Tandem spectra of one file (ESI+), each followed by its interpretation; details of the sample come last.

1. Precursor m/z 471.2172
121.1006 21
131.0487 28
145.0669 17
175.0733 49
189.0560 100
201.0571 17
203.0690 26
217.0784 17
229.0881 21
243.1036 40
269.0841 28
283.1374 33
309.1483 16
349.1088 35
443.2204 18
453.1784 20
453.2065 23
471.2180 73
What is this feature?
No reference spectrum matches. No confident formula. Losses from the precursor: H2O to 453.2065, CO to 443.2204. By mass alone: 121.1006 C9H13+. Observed at 8.6 min.

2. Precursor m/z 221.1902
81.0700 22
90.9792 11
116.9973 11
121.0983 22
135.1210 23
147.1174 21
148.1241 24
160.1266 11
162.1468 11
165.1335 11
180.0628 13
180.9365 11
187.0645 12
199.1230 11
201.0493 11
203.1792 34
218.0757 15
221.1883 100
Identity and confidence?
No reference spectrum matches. No confident formula. Losses from the precursor: H2O to 203.1792. By mass alone: 81.0700 C6H9+. Observed at 9.0 min.

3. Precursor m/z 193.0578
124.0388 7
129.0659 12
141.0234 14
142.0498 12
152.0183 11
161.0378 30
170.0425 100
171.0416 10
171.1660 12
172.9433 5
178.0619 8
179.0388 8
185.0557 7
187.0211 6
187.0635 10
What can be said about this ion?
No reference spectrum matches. No confident formula. By mass alone: 142.0498 C6H8NO3+, 129.0659 C5H9N2O2+. Observed at 8.7 min.

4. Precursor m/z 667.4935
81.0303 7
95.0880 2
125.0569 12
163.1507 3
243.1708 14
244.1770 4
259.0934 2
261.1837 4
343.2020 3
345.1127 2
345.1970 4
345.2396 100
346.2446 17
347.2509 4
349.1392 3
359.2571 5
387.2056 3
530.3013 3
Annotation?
Ion formula probably C40H68NaO6+. Observed at 8.5 min.
Annotated peaks: m/z 81.0303 C3H6NaO+; m/z 125.0569 C5H10NaO2+; m/z 243.1708 C15H24NaO+; m/z 261.1837 C17H25O2+; m/z 345.2396 C20H34NaO3+; m/z 359.2571 C23H35O3+

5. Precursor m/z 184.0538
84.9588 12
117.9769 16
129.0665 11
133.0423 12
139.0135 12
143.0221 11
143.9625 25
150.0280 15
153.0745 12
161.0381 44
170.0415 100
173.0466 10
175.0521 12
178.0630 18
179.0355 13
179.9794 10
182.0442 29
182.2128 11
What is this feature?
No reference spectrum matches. No confident formula. Observed at 9.5 min.

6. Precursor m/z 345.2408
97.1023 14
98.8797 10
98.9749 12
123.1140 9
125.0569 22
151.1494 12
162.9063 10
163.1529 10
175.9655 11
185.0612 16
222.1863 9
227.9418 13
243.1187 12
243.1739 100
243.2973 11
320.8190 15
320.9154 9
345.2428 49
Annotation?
Ion formula probably C20H34NaO3+. Observed at 10.9 min.

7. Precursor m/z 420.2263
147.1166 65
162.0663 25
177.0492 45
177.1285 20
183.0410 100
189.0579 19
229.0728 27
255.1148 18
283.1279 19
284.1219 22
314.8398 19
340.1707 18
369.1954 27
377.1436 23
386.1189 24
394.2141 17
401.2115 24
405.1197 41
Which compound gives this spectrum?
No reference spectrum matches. No confident formula. By mass alone: 147.1166 C11H15+. Observed at 8.8 min.

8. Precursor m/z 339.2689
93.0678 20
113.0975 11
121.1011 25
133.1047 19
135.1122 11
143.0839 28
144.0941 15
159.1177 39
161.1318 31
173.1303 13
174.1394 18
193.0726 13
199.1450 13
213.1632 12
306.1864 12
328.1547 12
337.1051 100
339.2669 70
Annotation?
Ion formula probably C24H35O+. Another ion of the same compound would help confirm this. Much of the strong signal is not assigned to this ion. Observed at 8.7 min.

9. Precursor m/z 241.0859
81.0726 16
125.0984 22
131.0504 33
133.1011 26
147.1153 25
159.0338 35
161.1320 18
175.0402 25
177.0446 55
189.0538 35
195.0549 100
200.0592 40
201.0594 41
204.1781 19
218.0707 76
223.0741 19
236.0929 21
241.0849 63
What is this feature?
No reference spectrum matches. No confident formula. Losses from the precursor: H2O to 223.0741. Observed at 8.4 min.

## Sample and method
Species: Citrus sinensis
Acquired on: maXis 4G
Preparation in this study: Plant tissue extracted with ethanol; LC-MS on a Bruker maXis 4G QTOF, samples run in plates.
Hlb disease rating: 2
Material: Roots
Strain: Parson Brown
Health: Survivor
Genotype: rootstock: Sour Orange
Dataset: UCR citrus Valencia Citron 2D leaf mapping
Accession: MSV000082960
